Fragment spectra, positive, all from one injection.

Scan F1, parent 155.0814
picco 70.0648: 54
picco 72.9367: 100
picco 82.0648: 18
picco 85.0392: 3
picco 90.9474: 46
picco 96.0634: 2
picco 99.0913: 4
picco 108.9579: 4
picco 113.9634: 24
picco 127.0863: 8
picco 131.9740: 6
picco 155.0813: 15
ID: Ion formula probably C7H11N2O2+. Some main peaks are unassigned, so the spectrum may be mixed. RT 41 s.

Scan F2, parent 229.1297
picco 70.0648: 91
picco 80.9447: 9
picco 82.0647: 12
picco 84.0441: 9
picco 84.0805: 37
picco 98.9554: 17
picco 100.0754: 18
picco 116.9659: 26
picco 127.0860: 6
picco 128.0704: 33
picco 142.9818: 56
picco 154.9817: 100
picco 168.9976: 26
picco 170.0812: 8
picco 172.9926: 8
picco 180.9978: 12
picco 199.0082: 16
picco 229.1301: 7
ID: Ion formula probably C9H17N4O3+. The call may need more than this one scan. Some main peaks are unassigned, so the spectrum may be mixed. RT 67 s.

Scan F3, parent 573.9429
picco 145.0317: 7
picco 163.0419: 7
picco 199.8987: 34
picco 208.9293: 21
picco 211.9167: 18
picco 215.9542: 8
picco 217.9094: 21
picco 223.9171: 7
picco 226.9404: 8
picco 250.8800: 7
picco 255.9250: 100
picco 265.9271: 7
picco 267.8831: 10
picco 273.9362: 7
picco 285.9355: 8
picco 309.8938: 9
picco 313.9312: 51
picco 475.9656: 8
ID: Likely inorganic or metal-containing ion. RT 69 s.

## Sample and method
Organism: Amycolatopsis japonicum
Instrument: Orbitrap ID-X
Preparation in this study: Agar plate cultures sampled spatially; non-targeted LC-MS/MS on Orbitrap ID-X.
Setting: agar plate
Dataset: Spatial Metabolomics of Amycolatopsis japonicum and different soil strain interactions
